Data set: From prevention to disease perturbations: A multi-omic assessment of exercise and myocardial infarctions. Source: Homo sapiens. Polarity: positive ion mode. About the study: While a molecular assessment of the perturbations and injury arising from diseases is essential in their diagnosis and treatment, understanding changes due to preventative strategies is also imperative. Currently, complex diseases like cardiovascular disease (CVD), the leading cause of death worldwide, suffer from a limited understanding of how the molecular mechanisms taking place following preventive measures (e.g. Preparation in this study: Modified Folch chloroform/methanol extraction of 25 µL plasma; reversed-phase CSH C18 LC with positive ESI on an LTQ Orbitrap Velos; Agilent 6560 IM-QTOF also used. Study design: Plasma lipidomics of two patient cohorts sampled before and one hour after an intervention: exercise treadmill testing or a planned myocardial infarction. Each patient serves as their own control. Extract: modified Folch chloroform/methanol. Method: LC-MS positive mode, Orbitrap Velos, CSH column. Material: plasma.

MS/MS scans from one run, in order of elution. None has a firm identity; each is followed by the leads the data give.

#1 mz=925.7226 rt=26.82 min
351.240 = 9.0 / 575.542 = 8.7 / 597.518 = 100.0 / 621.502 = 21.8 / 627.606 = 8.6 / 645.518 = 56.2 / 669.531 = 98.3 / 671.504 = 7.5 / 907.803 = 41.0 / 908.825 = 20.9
Composition C59H98NaO6+; not identified further. A better scan would help confirm this.

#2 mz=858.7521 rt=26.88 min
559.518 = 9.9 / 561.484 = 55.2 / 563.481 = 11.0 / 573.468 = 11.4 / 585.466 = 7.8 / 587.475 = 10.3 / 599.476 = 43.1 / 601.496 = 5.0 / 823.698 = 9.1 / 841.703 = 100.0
Composition C54H100NO6+; not identified further. Some main peaks are unassigned, so the spectrum may be mixed.

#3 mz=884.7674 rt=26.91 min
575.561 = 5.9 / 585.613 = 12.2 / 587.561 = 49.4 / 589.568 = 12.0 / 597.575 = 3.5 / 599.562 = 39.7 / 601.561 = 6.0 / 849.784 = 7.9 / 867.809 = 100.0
Best ion formula, uncertain: C56H102NO6+. A better scan would help confirm this.

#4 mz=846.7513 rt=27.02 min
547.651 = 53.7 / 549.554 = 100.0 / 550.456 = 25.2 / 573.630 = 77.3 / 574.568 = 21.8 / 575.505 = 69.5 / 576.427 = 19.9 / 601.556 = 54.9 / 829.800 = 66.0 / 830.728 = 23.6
Composition C53H100NO6+; not identified further.

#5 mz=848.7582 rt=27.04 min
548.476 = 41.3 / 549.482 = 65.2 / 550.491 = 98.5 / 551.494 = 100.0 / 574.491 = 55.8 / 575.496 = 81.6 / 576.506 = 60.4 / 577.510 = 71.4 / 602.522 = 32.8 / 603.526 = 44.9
Composition C53H100NO6+; not identified further. What was isolated is the M+2 isotope of that ion.

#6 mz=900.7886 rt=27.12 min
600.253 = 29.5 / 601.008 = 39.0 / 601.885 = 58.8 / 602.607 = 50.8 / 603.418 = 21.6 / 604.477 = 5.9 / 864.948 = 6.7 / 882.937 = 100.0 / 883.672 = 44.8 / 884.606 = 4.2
Best ion formula, uncertain: C57H104NO6+. What was isolated is the M+2 isotope of that ion.

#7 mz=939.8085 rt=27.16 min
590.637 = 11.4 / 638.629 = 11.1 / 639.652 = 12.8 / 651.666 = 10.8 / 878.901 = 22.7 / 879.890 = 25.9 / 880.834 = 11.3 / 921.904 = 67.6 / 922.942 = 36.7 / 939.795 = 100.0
Best ion formula, uncertain: C59H107N2O6+. Another ion of the same compound would help confirm this.

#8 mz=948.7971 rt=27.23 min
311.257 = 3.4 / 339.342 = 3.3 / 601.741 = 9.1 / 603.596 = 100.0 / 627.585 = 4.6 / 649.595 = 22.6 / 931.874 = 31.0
Best ion formula, uncertain: C61H106NO6+. A better scan would help confirm this.
Peak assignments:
627.585 C46H75+

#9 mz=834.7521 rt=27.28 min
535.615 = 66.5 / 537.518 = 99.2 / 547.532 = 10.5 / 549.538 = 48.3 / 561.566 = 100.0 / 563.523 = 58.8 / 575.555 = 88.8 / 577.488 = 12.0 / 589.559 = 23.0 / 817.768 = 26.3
Composition C52H100NO6+; not identified further. A better scan would help confirm this.

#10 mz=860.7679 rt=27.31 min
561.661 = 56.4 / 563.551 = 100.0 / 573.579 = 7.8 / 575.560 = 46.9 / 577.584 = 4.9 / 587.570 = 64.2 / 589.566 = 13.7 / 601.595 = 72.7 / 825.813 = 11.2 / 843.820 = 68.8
Best ion formula, uncertain: C54H102NO6+.

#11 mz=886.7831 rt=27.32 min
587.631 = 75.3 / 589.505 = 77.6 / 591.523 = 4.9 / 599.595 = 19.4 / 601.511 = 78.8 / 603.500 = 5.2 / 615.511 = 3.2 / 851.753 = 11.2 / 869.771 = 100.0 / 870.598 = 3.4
Composition C56H104NO6+; not identified further.

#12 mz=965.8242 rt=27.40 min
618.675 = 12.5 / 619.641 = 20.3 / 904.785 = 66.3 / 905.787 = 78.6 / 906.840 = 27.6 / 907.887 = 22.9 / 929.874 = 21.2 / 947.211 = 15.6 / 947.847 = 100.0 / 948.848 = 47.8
Best ion formula, uncertain: C61H109N2O6+. Another ion of the same compound would help confirm this.

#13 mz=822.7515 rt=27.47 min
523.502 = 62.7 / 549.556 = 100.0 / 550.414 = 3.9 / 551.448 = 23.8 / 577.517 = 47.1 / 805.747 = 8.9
Best ion formula, uncertain: C51H100NO6+.

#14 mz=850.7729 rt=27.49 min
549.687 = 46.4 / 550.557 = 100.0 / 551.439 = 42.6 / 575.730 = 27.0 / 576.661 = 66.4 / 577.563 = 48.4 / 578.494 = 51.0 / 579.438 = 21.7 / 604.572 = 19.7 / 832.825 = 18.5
Best ion formula, uncertain: C53H102NO6+. What was isolated is the M+2 isotope of that ion.

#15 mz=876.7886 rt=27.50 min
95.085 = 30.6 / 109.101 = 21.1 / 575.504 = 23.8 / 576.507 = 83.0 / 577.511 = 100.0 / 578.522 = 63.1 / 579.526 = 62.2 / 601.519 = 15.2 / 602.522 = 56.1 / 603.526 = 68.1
Composition C55H104NO6+; not identified further. What was isolated is the M+2 isotope of that ion.

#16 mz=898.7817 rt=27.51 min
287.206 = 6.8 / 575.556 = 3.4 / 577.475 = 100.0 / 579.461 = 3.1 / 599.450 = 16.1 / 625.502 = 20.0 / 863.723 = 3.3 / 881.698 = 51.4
Composition C57H104NO6+; not identified further. A better scan would help confirm this.

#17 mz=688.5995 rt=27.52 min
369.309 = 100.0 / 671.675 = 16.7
Best ion formula, uncertain: C47H78NO2+. A better scan would help confirm this. Some main peaks are unassigned, so the spectrum may be mixed.

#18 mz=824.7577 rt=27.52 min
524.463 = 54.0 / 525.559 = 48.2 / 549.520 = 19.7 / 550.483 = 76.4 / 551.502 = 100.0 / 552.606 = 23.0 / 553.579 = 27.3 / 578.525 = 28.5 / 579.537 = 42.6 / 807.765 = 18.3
Best ion formula, uncertain: C51H100NO6+. What was isolated is the M+2 isotope of that ion.

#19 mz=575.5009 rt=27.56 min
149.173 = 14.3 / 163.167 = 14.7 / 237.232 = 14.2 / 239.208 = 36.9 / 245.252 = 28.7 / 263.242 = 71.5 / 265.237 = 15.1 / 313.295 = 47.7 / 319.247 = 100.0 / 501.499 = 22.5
Best ion formula, uncertain: C37H67O4+. A better scan would help confirm this. Some main peaks are unassigned, so the spectrum may be mixed.

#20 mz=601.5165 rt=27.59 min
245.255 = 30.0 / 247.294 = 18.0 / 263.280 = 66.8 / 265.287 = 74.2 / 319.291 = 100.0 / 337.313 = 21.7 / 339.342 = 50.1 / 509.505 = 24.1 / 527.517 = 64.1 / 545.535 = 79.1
Best ion formula, uncertain: C39H69O4+. A better scan would help confirm this. Some main peaks are unassigned, so the spectrum may be mixed.

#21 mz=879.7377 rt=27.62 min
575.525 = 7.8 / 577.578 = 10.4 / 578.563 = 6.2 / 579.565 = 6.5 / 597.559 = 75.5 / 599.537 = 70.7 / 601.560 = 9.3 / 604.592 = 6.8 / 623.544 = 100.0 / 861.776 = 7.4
Composition C55H100NaO6+; not identified further. Likely class: Glycerolipids. A better scan would help confirm this.
Peak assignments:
575.525 C34H71O6+

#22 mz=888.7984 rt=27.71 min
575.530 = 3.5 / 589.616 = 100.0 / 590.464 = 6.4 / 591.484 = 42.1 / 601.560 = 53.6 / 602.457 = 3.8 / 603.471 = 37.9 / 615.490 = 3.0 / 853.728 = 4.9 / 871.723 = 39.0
Best ion formula, uncertain: C56H106NO6+. Likely class: Glycerolipids.
Peak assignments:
591.484 C36H65NO5+•

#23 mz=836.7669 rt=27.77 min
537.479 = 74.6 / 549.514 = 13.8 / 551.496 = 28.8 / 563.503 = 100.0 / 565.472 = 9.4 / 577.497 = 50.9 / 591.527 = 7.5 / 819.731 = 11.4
Likely formula C52H98O6 ([M+NH4]+, ion C52H102NO6+).

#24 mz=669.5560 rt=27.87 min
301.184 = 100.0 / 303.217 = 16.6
Composition C45H74NaO2+; not identified further. A better scan would help confirm this. Some main peaks are unassigned, so the spectrum may be mixed.

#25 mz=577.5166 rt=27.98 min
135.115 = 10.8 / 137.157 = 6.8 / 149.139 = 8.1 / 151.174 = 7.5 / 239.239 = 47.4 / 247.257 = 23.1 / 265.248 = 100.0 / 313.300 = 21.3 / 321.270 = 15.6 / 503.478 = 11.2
Best ion formula, uncertain: C37H69O4+. Some main peaks are unassigned, so the spectrum may be mixed.

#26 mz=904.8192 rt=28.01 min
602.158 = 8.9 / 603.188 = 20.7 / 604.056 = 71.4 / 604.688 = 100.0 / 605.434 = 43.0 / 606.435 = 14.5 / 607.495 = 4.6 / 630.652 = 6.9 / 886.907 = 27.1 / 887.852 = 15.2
Best ion formula, uncertain: C57H108NO6+. What was isolated is the M+2 isotope of that ion.

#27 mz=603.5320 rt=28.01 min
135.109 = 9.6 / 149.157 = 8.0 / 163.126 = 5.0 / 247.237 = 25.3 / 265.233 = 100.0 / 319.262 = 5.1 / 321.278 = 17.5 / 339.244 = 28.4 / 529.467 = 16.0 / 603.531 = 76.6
Best ion formula, uncertain: C39H71O4+. A better scan would help confirm this. Some main peaks are unassigned, so the spectrum may be mixed.

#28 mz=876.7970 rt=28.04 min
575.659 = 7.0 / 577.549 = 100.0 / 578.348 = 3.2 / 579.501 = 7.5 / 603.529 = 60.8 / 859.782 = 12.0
Composition C55H106NO6+; not identified further. A better scan would help confirm this. Some main peaks are unassigned, so the spectrum may be mixed.

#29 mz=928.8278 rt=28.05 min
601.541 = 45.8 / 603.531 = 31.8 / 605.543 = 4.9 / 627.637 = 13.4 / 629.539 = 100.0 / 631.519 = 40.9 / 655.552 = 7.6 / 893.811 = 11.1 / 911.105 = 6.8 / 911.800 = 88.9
Composition C59H110NO6+; not identified further.

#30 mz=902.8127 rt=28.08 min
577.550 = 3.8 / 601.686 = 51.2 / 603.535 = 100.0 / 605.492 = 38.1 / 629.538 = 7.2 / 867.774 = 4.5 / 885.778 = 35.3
Composition C57H108NO6+; not identified further.
